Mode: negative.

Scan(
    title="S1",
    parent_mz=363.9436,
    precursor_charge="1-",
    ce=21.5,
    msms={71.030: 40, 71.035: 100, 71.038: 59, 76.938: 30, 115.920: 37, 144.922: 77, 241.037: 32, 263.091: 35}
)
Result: Reads as inorganic or metal-containing ion. A better scan would help confirm this. Retention 38.8 min.

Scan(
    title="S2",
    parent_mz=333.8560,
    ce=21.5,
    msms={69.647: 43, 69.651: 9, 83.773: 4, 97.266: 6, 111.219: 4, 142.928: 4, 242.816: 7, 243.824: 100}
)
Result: Reads as inorganic or metal-containing ion. A better scan would help confirm this. Retention 38.7 min.

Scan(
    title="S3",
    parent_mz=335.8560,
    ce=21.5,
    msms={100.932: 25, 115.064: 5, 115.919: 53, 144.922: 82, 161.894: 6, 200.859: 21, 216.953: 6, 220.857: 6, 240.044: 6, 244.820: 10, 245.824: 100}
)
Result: Reads as inorganic or metal-containing ion. The spectrum may be mixed. Retention 38.7 min.

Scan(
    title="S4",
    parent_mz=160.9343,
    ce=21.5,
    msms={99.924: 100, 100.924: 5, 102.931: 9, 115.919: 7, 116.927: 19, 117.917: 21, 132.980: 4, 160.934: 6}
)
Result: Reads as inorganic or metal-containing ion. The spectrum may be mixed. Retention 38.7 min.

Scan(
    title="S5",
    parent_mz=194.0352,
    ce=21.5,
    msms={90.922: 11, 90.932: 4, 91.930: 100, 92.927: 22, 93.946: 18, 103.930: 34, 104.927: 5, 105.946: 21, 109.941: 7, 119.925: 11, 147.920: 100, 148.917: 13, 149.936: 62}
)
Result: Reads as inorganic or metal-containing ion. The spectrum may be mixed. Retention 38.8 min.

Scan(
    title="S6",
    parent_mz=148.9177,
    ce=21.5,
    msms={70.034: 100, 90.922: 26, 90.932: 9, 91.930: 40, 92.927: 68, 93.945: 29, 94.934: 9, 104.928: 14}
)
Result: Reads as inorganic or metal-containing ion. Retention 38.8 min.

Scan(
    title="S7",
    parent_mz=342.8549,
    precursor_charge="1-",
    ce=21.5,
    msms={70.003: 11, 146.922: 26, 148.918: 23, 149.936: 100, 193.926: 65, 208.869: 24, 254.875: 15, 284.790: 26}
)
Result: Reads as inorganic or metal-containing ion. Retention 38.8 min.

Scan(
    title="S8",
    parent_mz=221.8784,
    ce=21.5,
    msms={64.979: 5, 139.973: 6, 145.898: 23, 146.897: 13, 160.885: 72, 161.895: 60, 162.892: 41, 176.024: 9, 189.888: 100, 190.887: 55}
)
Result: Reads as inorganic or metal-containing ion. Retention 38.7 min.

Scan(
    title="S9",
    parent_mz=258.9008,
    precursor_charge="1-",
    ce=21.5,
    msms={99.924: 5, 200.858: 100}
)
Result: Reads as inorganic or metal-containing ion. A better scan would help confirm this. Retention 38.8 min.

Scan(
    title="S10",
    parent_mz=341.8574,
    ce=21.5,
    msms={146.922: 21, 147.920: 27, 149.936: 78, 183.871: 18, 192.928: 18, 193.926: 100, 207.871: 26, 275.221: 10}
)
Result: Reads as inorganic or metal-containing ion. Retention 38.8 min.

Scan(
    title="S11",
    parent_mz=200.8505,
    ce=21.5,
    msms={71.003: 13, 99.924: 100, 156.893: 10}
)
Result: Reads as inorganic or metal-containing ion. A better scan would help confirm this. The spectrum may be mixed. Retention 38.8 min.

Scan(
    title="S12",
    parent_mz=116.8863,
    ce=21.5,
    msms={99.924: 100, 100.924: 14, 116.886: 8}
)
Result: Reads as inorganic or metal-containing ion. A better scan would help confirm this. The spectrum may be mixed. Retention 38.7 min.

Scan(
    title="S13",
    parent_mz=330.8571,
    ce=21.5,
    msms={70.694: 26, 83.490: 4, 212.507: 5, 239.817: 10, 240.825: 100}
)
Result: Reads as inorganic or metal-containing ion. A better scan would help confirm this. Retention 38.7 min.

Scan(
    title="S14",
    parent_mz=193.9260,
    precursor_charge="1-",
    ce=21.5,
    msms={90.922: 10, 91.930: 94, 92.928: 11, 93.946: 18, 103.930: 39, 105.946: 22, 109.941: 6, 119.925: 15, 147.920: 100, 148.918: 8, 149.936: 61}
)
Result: Reads as inorganic or metal-containing ion. Retention 38.8 min.

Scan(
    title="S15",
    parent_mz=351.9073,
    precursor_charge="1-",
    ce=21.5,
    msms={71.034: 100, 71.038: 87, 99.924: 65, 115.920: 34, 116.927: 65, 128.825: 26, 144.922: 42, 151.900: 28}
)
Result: Reads as inorganic or metal-containing ion. A better scan would help confirm this. Retention 38.7 min.

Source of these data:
Sample origin: Solanum lycopersicum
Acquired on: Thermo Q Exactive Plus Orbitrap
Extract: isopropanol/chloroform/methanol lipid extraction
Treatment: control (no waterlogging)
Material: roots
Method: C30 reversed phase, negative mode
Strain: Moneymaker
Title: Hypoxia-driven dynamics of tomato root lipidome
